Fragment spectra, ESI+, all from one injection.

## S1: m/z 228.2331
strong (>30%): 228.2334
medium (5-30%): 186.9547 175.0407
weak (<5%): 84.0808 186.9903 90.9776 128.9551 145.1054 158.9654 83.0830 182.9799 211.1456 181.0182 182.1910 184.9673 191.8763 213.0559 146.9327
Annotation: Best ion formula, uncertain: C14H30NO+. A better scan would help confirm this. tR 570 s.

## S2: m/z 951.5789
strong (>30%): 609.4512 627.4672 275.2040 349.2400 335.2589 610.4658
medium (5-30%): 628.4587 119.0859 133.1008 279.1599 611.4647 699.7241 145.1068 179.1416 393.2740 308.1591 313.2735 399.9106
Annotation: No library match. No confident formula. By mass alone: 133.1008 C10H13+, 119.0859 C9H11+. tR 584 s.

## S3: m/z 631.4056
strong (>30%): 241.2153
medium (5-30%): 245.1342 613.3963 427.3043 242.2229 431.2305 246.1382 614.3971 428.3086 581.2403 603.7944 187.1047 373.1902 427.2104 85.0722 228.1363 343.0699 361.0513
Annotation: Ion formula C33H59O11+; adduct and structure open. Another ion of the same compound would help confirm this. tR 601 s.

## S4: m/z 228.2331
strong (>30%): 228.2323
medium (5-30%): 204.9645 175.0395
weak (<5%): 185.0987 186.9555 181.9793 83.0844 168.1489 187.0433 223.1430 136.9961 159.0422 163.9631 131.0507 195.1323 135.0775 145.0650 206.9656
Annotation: Best ion formula, uncertain: C14H30NO+. A better scan would help confirm this. tR 567 s.

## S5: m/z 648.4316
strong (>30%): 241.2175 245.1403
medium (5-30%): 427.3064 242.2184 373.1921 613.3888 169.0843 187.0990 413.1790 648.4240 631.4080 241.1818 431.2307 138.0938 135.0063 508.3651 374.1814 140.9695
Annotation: C33H62NO11+; most likely C33H58O11 as [M+NH4]+. No structure assigned. Another ion of the same compound would help confirm this. tR 602 s.
Annotated peaks: 631.4080 = C33H59O11+ (NH3 lost) | 427.3064 = C24H43O6+ | 374.1814 = C17H28NO8+ | 241.2175 = C15H29O2+ | 187.0990 = C12H13NO+•

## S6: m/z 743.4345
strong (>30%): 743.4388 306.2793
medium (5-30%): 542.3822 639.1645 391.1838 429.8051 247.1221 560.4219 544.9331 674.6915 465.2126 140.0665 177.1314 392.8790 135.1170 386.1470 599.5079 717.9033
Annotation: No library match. No confident formula. By mass alone: 135.1170 C10H15+. tR 569 s.

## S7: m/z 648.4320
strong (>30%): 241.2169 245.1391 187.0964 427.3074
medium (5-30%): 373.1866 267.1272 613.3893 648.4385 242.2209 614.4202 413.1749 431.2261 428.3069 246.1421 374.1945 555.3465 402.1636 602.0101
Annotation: C33H62NO11+; most likely C33H58O11 as [M+NH4]+. No structure assigned. Another ion of the same compound would help confirm this. tR 603 s.
Annotated peaks: 648.4385 = precursor | 427.3074 = C24H43O6+ | 373.1866 = C18H29O8+ | 245.1391 = C12H21O5+ | 241.2169 = C15H29O2+ | 187.0964 = C9H15O4+

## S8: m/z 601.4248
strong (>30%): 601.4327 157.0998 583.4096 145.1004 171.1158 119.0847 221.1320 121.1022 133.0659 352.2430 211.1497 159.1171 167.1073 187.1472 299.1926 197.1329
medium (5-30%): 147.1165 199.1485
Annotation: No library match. No confident formula. By mass alone: 167.1073 C10H15O2+, 159.1171 C12H15+. tR 568 s.

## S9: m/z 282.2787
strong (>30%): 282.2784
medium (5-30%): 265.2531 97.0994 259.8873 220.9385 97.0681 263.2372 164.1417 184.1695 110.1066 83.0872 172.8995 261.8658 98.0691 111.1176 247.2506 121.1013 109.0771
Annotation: Ion formula C18H36NO+; adduct and structure open. A better scan would help confirm this. Much of the strong signal is not assigned to this ion. tR 576 s.

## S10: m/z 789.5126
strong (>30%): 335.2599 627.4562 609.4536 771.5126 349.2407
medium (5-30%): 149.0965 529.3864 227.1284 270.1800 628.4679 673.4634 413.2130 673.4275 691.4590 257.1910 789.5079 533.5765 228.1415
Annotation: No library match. No confident formula. By mass alone: 149.0965 C10H13O+. tR 586 s.

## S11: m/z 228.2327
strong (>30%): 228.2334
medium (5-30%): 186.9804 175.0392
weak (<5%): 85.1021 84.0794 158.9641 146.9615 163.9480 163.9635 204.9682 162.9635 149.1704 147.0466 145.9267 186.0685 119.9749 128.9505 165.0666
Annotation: Best ion formula, uncertain: C14H30NO+. A better scan would help confirm this. tR 572 s.

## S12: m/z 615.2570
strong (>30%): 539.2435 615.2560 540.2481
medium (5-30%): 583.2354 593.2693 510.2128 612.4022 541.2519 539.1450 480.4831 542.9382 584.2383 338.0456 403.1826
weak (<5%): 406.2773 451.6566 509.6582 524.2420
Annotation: Best ion formula, uncertain: C34H40NaO9+. tR 597 s.

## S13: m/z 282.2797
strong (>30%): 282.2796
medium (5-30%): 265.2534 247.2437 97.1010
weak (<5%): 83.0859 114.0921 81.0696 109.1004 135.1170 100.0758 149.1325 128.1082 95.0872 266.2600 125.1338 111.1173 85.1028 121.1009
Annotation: C18H36NO+; most likely C18H35NO as [M+H]+. No structure assigned. Class: Fatty Acyls. tR 563 s.
Annotated peaks: 282.2796 = precursor | 265.2534 = C18H33O+ (NH3 lost) | 149.1325 = C11H17+ (C7H19NO lost) | 135.1170 = C10H15+ (C8H21NO lost) | 128.1082 = C7H14NO+ (C11H22 lost) | 121.1009 = C9H13+ (C9H23NO lost) | 114.0921 = C6H12NO+ (C12H24 lost) | 111.1173 = C8H15+ (C10H21NO lost) | 109.1004 = C8H13+ (C10H23NO lost) | 100.0758 = C5H10NO+ (C13H26 lost) | 97.1010 = C7H13+ (C11H23NO lost) | 83.0859 = C6H11+ (C12H25NO lost) | 81.0696 = C6H9+

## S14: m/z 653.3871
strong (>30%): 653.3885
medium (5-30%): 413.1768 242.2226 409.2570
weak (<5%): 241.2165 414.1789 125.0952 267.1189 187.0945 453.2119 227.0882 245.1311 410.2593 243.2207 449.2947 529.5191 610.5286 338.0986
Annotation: Ion formula C33H58NaO11+; adduct and structure open. A better scan would help confirm this. tR 603 s.

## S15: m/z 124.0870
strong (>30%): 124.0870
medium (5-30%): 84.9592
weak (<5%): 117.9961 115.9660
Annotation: Best ion formula, uncertain: C6H10N3+. tR 568 s.

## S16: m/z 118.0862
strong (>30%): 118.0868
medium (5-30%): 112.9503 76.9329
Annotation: Best ion formula, uncertain: C5H12NO2+. tR 586 s.

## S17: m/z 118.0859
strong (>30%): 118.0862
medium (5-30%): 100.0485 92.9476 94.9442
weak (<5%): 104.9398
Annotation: Ion formula C5H12NO2+; adduct and structure open. A better scan would help confirm this. tR 585 s.

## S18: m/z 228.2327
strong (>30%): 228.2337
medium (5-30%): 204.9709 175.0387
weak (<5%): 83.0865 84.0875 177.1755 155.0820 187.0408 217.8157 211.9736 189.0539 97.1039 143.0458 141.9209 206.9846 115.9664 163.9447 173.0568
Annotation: Best ion formula, uncertain: C14H30NO+. A better scan would help confirm this. tR 565 s.

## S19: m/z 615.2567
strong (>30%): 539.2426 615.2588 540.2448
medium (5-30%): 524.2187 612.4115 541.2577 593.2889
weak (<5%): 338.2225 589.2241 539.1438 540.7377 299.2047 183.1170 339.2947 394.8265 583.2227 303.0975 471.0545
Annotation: Best ion formula, uncertain: C34H40NaO9+. tR 595 s.
Annotated peaks: 615.2588 = precursor | 541.2577 = C32H38NaO6+ (C2H2O3 lost)

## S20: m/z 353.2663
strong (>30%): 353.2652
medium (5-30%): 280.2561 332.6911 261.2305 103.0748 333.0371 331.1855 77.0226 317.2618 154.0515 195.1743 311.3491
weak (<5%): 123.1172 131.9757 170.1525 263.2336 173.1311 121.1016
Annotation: Best ion formula, uncertain: C19H38NaO4+. Another ion of the same compound would help confirm this. tR 563 s.

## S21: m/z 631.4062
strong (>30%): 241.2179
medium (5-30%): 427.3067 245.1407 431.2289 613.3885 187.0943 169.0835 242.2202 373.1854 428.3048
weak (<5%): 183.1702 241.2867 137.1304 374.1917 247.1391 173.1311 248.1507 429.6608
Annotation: Ion formula C33H59O11+; adduct and structure open. Another ion of the same compound would help confirm this. tR 603 s.

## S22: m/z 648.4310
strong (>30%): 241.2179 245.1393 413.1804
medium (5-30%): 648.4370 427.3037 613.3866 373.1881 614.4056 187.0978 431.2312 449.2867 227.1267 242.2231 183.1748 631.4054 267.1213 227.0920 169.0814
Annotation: Best ion formula, uncertain: C33H62NO11+. Another ion of the same compound would help confirm this. tR 604 s.

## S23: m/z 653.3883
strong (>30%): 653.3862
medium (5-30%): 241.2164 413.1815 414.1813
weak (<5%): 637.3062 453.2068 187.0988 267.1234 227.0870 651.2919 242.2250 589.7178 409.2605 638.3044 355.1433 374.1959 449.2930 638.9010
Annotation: Ion formula C33H58NaO11+; adduct and structure open. A better scan would help confirm this. tR 602 s.

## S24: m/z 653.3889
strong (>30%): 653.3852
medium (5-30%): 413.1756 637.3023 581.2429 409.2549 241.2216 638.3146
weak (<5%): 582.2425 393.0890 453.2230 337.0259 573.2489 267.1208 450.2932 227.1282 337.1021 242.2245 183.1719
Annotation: Ion formula C33H58NaO11+; adduct and structure open. A better scan would help confirm this. tR 601 s.

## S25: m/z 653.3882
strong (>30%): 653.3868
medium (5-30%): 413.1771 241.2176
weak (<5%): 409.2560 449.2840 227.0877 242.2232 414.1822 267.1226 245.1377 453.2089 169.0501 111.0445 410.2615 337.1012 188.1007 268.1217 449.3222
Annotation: C33H58NaO11+; most likely C33H58O11 as [M+Na]+. No structure assigned. tR 604 s.

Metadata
Organism: Citrus sinensis
Instrument: maXis 4G
Preparation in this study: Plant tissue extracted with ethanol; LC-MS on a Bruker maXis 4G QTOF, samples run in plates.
Health: Survivor
Strain: Ruby Red
Hlb disease rating: 2
Genotype: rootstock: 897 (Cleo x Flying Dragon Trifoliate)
Material: Leaf
Project: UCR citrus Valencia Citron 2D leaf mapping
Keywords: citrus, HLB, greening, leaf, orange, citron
